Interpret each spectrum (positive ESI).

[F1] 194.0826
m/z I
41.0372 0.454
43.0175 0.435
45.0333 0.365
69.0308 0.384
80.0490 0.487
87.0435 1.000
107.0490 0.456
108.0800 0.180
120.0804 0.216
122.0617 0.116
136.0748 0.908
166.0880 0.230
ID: Likely formula C10H11NO3 ([M+H]+, ion C10H12NO3+). (p = 0.86). RT = 151 s

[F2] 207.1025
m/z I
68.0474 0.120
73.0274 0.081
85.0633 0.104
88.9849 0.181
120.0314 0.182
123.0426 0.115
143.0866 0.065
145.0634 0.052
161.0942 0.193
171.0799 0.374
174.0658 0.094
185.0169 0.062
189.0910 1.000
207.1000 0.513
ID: The ion is C12H15O3+. RT = 152 s

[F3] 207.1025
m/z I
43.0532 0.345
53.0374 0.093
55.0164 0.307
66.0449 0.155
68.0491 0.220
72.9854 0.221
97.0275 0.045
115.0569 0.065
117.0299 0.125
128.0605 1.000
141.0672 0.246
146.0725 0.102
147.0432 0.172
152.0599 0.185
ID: Tentative composition C12H15O3+. (p = 0.74). RT = 152 s

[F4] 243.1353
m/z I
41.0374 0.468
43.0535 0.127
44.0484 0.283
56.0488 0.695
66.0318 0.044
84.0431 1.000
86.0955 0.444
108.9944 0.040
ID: Likely formula C11H18N2O4 ([M+H]+, ion C11H19N2O4+). (p = 0.72). RT = 153 s.
Possible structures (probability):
- Pyroglutamylleucine, CC(C)CC(NC(=O)C1CCC(=O)N1)C(=O)O as [M+H]+ (16%)
- CC(C)CC1NC(=O)C(CCC(=O)O)NC1=O as [M+H]+ (4%)
- Glu-Leu, CC(C)CC(NC(=O)C(N)CCC(=O)O)C(=O)O as [M+H-H2O]+ (3%)
- something else (77%)

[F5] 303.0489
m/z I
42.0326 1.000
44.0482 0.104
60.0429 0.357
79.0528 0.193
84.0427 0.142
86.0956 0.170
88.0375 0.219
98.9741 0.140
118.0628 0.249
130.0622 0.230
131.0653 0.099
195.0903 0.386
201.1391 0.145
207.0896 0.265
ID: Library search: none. Formula candidates: C14H12ClN4S+ (66% of fragment height). Small ions: 86.0956 C5H12N+, 79.0528 C6H7+, 44.0482 C2H6N+, 42.0326 C2H4N+. Often a marker: 86.0956 (leucine or isoleucine immonium); isomers are possible. RT = 153 s

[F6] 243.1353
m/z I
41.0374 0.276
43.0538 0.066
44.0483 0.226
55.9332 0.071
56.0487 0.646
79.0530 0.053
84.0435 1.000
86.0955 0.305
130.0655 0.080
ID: Likely formula C11H18N2O4 ([M+H]+, ion C11H19N2O4+). Class: Carboxylic acids and derivatives. (p = 0.72). RT = 154 s.
Possible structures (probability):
- Pyroglutamylleucine, CC(C)CC(NC(=O)C1CCC(=O)N1)C(=O)O as [M+H]+ (16%)
- CC(C)CC1NC(=O)C(CCC(=O)O)NC1=O as [M+H]+ (4%)
- Glu-Leu, CC(C)CC(NC(=O)C(N)CCC(=O)O)C(=O)O as [M+H-H2O]+ (3%)
- something else (77%)

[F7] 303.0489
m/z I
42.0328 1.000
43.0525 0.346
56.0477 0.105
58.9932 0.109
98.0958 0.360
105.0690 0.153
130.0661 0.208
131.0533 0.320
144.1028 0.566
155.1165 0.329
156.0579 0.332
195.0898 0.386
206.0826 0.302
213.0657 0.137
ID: Tentative composition C13H12NaO7+. This ion alone may not settle the call. Some main peaks are unassigned, so the spectrum may be mixed. RT = 154 s

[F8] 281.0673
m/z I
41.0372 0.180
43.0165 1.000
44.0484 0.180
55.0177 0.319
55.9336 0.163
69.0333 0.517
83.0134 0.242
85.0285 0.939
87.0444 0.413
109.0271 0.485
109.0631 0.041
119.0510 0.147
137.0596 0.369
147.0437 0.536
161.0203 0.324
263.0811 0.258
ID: Tentative composition C13H13O7+. This scan alone may not settle the call. (p = 0.85). RT = 155 s

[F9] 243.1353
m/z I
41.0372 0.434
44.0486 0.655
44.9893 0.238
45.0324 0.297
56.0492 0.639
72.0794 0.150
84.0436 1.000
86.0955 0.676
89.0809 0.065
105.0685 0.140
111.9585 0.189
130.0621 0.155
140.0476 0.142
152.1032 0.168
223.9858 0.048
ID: Tentative composition C11H19N2O4+. (p = 0.81). RT = 156 s.
Possible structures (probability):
- Pyroglutamylleucine, CC(C)CC(NC(=O)C1CCC(=O)N1)C(=O)O as [M+H]+ (15%)
- CC(C)CC1NC(=O)C(CCC(=O)O)NC1=O as [M+H]+ (4%)
- Glu-Leu, CC(C)CC(NC(=O)C(N)CCC(=O)O)C(=O)O as [M+H-H2O]+ (3%)
- something else (78%)

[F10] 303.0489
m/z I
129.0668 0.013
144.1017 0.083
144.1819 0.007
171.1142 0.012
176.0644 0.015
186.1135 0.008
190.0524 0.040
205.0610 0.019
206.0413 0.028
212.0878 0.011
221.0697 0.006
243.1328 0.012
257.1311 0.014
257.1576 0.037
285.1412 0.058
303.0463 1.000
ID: Tentative composition C13H12NaO7+. This ion alone may not settle the call. RT = 156 s

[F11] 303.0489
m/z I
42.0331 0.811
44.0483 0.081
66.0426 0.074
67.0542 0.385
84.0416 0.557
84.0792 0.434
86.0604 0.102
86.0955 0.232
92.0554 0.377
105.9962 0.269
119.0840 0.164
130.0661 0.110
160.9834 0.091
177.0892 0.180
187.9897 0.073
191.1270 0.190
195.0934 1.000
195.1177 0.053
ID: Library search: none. No formula scored well. Small ions: 86.0955 C5H12N+, 84.0792 C5H10N+, 67.0542 C5H7+, 44.0483 C2H6N+, 42.0331 C2H4N+. Often a marker: 86.0955 (leucine or isoleucine immonium), 84.0792 (lysine or pipecolate immonium); isomers are possible. RT = 156 s

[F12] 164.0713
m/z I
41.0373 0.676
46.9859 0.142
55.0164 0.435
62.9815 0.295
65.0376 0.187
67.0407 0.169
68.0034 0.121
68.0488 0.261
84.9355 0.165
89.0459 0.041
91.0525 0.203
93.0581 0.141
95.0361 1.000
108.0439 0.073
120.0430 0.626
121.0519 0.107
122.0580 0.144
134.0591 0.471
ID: Likely formula C9H9NO2 ([M+H]+, ion C9H10NO2+). (p = 0.89). RT = 157 s.
Possible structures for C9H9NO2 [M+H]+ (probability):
- O=C1CCc2cc(O)ccc2N1 (10%)
- 4-(4-oxo-1H-pyridin-2-yl)but-3-enal, O=CCC=Cc1cc(=O)cc[nH]1 (6%)
- 1-(5-methoxy-3-pyridinyl)prop-2-yn-1-ol, C#CC(O)c1cncc(OC)c1 (5%)
- something else (79%)

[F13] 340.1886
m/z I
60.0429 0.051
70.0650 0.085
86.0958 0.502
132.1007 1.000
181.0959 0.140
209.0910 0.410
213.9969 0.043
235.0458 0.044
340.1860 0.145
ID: Likely formula C16H25N3O5 ([M+H]+, ion C16H26N3O5+). (p = 0.71). RT = 158 s.
Possible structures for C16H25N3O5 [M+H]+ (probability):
- CC(C)CC(NC(=O)C1CCCN1C(=O)C1CCC(=O)N1)C(=O)O (in silico) (8%)
- CCC(C)C(NC(=O)C1CCCN1C(=O)C1CCC(=O)N1)C(=O)O (in silico) (6%)
- something else (86%)

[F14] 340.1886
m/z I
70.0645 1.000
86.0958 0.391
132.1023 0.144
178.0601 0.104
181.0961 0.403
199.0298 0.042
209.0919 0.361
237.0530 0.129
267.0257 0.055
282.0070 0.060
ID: The ion is C16H26N3O5+. This scan alone may not settle the call. (p = 0.94). RT = 158 s

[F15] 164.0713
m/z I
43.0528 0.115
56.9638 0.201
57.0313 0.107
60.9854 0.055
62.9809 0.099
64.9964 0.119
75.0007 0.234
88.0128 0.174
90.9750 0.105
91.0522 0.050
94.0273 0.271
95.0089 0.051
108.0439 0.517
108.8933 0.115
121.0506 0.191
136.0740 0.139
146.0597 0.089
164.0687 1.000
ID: Likely formula C9H9NO2 ([M+H]+, ion C9H10NO2+). RT = 159 s

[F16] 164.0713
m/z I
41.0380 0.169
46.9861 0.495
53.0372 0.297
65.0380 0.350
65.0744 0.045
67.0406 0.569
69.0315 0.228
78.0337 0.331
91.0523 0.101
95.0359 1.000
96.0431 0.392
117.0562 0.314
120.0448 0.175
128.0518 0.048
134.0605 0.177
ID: Likely formula C9H9NO2 ([M+H]+, ion C9H10NO2+). (p = 0.88). RT = 159 s

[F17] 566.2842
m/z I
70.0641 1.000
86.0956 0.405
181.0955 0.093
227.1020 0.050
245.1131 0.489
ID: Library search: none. No formula scored well. Small ions: 86.0956 C5H12N+, 70.0641 C4H8N+. Often a marker: 86.0956 (leucine or isoleucine immonium), 70.0641 (proline immonium); isomers are possible. RT = 160 s

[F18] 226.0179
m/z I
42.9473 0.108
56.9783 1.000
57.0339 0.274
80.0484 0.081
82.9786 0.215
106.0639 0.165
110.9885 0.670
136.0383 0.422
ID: Likely formula C9H7NO4S ([M+H]+, ion C9H8NO4S+). This scan alone may not settle the call. (p = 0.84). RT = 161 s.
Possible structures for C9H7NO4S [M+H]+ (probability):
- 8-hydroxyquinoline-5-sulfonic acid, O=S(=O)(O)c1ccc(O)c2ncccc12 (11%)
- something else (89%)

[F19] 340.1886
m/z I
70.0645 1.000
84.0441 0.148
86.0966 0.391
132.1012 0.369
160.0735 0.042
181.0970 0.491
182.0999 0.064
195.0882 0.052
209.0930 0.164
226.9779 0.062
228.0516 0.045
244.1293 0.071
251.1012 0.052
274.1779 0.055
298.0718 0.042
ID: [M+H]+ of C16H25N3O5; a weak lead is CCC(C)C(NC(=O)C1CCC(=O)N1)C(=O)N1CCCC1C(=O)O or something close to it. (p = 0.50). RT = 161 s.
Possible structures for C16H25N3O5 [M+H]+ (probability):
- CCC(C)C(NC(=O)C1CCC(=O)N1)C(=O)N1CCCC1C(=O)O (6%)
- CC(C)CC(NC(=O)C1CCCN1C(=O)C1CCC(=O)N1)C(=O)O (in silico) (3%)
- CCC(C)C(NC(=O)C1CCCN1C(=O)C1CCC(=O)N1)C(=O)O (in silico) (3%)
- something else (88%)

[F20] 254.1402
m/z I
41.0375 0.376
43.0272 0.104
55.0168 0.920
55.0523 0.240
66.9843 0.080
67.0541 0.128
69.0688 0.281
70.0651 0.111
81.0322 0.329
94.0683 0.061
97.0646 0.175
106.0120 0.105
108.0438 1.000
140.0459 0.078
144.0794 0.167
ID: Tentative composition C13H20NO4+. (p = 0.65). RT = 162 s

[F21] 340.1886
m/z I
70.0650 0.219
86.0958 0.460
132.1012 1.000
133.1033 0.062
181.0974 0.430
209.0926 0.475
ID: Likely formula C16H25N3O5 ([M+H]+, ion C16H26N3O5+). (p = 0.72). RT = 163 s.
Possible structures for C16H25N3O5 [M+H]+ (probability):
- CC(C)CC(NC(=O)C1CCCN1C(=O)C1CCC(=O)N1)C(=O)O (in silico) (8%)
- CCC(C)C(NC(=O)C1CCCN1C(=O)C1CCC(=O)N1)C(=O)O (in silico) (6%)
- something else (86%)

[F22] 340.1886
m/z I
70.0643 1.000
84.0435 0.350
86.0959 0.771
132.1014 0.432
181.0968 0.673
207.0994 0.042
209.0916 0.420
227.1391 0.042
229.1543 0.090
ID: [M+H]+ of C16H25N3O5; a weak lead is CCC(C)C(NC(=O)C1CCC(=O)N1)C(=O)N1CCCC1C(=O)O or something close to it. (p = 0.51). RT = 163 s.
Possible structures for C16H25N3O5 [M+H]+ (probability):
- CCC(C)C(NC(=O)C1CCC(=O)N1)C(=O)N1CCCC1C(=O)O (6%)
- CC(C)CC(NC(=O)C1CCCN1C(=O)C1CCC(=O)N1)C(=O)O (in silico) (3%)
- CCC(C)C(NC(=O)C1CCCN1C(=O)C1CCC(=O)N1)C(=O)O (in silico) (3%)
- something else (88%)

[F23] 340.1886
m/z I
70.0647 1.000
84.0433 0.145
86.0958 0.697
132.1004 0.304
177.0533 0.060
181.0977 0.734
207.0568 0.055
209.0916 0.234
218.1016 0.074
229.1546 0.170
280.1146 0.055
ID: [M+H]+ of C16H25N3O5; a weak lead is CCC(C)C(NC(=O)C1CCC(=O)N1)C(=O)N1CCCC1C(=O)O or something close to it. (p = 0.50). RT = 164 s.
Possible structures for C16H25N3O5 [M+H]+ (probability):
- CCC(C)C(NC(=O)C1CCC(=O)N1)C(=O)N1CCCC1C(=O)O (6%)
- CC(C)CC(NC(=O)C1CCCN1C(=O)C1CCC(=O)N1)C(=O)O (in silico) (3%)
- CCC(C)C(NC(=O)C1CCCN1C(=O)C1CCC(=O)N1)C(=O)O (in silico) (3%)
- something else (88%)

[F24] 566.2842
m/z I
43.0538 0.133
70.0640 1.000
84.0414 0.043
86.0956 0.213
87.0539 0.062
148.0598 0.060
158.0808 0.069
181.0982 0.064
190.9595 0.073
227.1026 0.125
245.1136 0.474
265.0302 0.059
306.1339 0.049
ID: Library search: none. No formula scored well. Small ions: 158.0808 C7H12NO3+, 87.0539 C3H7N2O+, 86.0956 C5H12N+, 70.0640 C4H8N+, 43.0538 C3H7+. Often a marker: 86.0956 (leucine or isoleucine immonium), 70.0640 (proline immonium); isomers are possible. RT = 164 s

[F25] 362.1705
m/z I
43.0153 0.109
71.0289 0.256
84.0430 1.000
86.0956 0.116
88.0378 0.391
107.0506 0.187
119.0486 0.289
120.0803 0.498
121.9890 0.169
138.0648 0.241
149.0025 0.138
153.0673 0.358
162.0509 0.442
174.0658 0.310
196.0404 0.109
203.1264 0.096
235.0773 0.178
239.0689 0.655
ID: [M+Na]+ of C16H25N3O5; a weak lead is CCC(C)C(NC(=O)C1CCC(=O)N1)C(=O)N1CCCC1C(=O)O or something close to it. This ion alone may not settle the call. (p = 0.54). RT = 164 s

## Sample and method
Organism: Aspergillus christenseniae
MS platform: 6545 Q-TOF LC/MS
Sample: strain: IBT 22043; setting: agar plate screening; medium: malt extract autolysate agar (Oxoid)
Project: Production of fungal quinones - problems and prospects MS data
